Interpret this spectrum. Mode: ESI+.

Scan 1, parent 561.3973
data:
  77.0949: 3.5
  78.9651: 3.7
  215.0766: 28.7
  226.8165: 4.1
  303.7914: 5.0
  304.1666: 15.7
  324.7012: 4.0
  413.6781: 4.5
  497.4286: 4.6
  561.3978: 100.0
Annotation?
Candidate ion formulas, none certain: C28H58NaO9+ (39% of fragment height). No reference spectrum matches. RT = 23.2 min

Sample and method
Listed for the study as a whole: Synechococcus, environmental samples
Instrument: Q Exactive HF
Preparation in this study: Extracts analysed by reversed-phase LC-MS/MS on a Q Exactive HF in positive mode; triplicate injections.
Method: positive mode LC-MS/MS, Q Exactive HF
Data set: DOM Interlab-LCMS 2021 - Lab24
